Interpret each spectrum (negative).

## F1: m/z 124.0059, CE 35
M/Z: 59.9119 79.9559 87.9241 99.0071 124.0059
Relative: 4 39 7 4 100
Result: Likely inorganic or metal-containing ion. (p = 0.65). Retention 6.1 min.

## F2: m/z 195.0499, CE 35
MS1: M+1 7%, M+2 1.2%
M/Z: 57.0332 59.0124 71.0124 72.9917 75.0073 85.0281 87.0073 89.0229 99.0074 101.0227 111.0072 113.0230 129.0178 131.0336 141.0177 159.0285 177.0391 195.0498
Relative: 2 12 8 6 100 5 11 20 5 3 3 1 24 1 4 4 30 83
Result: The ion is C6H11O7-. A better scan would help confirm this. Retention 7.0 min.

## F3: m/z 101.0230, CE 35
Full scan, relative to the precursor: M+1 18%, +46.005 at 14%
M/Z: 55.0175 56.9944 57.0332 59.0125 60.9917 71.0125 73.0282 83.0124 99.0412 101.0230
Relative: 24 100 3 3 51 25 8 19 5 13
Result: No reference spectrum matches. No formula scored well. Neutral losses: H2O to 83.0124, CH2O to 71.0125, CH2O2 to 55.0175. Retention 7.5 min.

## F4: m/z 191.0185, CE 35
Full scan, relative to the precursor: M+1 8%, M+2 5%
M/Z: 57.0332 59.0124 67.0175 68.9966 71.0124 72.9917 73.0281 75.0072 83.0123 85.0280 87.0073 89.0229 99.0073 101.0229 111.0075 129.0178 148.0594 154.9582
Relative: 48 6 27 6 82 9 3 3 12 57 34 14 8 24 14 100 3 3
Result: The ion is C6H7O7-. Retention 6.8 min.

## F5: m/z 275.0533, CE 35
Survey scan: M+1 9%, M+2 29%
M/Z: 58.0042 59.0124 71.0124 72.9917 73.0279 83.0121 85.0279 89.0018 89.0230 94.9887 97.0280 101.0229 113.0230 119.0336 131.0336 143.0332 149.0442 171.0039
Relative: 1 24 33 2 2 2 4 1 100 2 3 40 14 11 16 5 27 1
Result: Tentative composition C8H16ClO8-. Retention 7.2 min.

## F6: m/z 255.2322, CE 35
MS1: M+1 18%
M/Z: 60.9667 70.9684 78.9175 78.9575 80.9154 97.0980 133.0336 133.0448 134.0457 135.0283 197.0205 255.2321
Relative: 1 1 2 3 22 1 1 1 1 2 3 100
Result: The ion is C16H31O2-. Retention 6.7 min.

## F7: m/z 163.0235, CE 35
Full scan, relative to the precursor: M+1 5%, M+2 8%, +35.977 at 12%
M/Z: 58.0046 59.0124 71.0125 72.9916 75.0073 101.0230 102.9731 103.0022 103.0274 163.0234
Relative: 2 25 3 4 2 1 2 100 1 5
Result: The ion is C5H7O6-. Some main peaks are unassigned, so the spectrum may be mixed. Retention 6.4 min.

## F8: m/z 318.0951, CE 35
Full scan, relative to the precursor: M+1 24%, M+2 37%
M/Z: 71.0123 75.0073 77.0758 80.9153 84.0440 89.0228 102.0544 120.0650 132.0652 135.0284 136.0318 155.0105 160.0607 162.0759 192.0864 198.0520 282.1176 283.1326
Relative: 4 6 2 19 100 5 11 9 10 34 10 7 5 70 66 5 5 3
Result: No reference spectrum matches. No formula scored well. Retention 6.8 min.

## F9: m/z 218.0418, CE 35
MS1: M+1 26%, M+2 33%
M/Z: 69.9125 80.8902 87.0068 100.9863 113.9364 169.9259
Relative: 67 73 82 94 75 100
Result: Likely inorganic or metal-containing ion. (p = 0.65). Retention 7.1 min.

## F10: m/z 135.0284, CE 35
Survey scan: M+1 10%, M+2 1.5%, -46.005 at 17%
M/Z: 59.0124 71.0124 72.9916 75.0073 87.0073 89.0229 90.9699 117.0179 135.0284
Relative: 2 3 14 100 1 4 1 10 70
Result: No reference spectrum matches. No formula scored well. Neutral losses: H2O to 117.0179, C2H4O2 to 75.0073. Retention 6.1 min.

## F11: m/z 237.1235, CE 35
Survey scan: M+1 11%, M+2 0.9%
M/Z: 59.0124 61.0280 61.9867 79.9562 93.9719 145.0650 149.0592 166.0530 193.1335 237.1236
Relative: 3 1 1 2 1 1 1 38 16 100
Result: Tentative composition C12H17N2O3-. A better scan would help confirm this. Retention 6.0 min.

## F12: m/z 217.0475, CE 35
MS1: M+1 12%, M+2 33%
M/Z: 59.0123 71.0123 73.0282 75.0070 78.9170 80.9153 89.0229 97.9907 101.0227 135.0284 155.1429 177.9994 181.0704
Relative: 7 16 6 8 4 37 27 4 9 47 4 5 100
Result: Tentatively Mannitol, OCC(O)C(O)C(O)C(O)CO or a related isomer (C6H14O6, [M+Cl]-). Retention 6.7 min.

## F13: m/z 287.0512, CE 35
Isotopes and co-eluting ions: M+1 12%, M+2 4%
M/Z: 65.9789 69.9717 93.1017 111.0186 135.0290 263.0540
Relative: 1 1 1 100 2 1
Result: Tentative composition C10H11N2O8-. A better scan would help confirm this. (p = 0.83). Retention 6.2 min.
Candidates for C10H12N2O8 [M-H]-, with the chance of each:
Orotidine, O=C(O)c1cc(=O)[nH]c(=O)n1C1OC(CO)C(O)C1O (0.31)
something else (0.69)

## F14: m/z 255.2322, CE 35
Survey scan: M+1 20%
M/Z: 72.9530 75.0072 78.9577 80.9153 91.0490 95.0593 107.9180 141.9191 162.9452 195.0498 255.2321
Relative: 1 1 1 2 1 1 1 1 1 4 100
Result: Tentative composition C16H31O2-. Retention 7.1 min.

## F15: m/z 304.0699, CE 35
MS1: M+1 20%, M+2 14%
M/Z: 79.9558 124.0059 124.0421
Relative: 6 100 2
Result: Tentative composition C8H18NO9S-. Another ion of the same compound would help confirm this. Some main peaks are unassigned, so the spectrum may be mixed. Retention 7.4 min.

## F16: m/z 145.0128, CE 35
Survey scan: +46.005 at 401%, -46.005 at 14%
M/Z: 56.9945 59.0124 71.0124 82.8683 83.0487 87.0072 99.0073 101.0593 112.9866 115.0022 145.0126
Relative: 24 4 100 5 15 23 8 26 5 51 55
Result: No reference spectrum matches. No formula scored well. Neutral losses: CH2O to 115.0022, C2H2O3 to 71.0124. Retention 7.0 min.

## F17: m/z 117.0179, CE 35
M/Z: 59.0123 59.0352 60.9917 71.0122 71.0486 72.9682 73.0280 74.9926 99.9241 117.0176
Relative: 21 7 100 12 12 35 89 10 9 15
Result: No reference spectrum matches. No formula scored well. Neutral losses: CO2 to 73.0280. The spectrum may be mixed. Retention 6.3 min.

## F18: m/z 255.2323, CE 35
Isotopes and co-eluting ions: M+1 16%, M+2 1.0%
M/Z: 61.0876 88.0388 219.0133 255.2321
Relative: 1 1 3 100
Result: Tentative composition C16H31O2-. Retention 6.2 min.

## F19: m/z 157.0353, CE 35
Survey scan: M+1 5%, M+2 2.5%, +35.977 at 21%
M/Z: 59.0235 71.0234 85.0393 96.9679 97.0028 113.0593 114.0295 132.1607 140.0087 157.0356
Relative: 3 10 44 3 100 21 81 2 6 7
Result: The ion is C4H5N4O3-. A better scan would help confirm this. Retention 7.0 min.

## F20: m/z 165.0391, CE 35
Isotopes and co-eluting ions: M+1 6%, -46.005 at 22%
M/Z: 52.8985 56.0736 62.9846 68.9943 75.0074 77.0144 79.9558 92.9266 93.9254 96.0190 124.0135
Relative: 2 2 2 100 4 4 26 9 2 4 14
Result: The ion is C5H9O6-. A better scan would help confirm this. Some main peaks are unassigned, so the spectrum may be mixed. Retention 6.9 min.

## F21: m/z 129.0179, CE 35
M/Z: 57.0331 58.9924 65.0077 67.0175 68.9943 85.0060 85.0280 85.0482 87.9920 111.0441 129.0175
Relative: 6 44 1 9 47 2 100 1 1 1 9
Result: Tentative composition C5H5O4-. The spectrum may be mixed. Retention 6.5 min.

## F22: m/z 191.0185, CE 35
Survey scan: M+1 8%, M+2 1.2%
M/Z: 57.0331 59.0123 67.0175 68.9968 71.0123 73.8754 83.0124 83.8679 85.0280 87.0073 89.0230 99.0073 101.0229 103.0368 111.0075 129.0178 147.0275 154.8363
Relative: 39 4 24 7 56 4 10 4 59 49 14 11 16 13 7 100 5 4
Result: The ion is C6H7O7-. Retention 6.4 min.

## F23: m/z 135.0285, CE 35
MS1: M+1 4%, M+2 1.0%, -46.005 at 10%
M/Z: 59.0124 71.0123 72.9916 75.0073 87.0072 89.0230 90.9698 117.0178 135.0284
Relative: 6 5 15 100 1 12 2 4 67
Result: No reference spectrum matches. No formula scored well. Neutral losses: CH2O2 to 89.0230, C2H4O2 to 75.0073. Retention 6.9 min.

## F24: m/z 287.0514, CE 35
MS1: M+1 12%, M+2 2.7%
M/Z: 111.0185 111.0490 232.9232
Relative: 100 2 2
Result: Tentative composition C10H11N2O8-. (p = 0.76). Retention 6.6 min.
Candidates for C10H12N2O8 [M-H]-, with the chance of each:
Orotidine, O=C(O)c1cc(=O)[nH]c(=O)n1C1OC(CO)C(O)C1O (0.16)
something else (0.84)

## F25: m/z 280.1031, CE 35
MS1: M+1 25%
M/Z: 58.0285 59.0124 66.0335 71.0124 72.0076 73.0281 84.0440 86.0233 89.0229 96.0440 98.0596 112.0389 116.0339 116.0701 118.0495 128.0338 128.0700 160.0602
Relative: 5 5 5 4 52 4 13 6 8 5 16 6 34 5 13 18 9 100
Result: Ion C10H18NO8-, likely [M-H]- of C10H19NO8; structure open. Retention 6.9 min.

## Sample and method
Organism: Mus musculus
MS platform: Thermo Q Exactive Orbitrap
Preparation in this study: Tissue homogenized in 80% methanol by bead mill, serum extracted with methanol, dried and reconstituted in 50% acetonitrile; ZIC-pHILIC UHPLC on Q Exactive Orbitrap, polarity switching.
Treatment: 13C-glucose infusion of dam for 3 hours
Genotype: Akita diabetic dam
Health: diabetic pregnancy (hyperglycemic)
Material: fetal heart
Time: embryonic day 12
Data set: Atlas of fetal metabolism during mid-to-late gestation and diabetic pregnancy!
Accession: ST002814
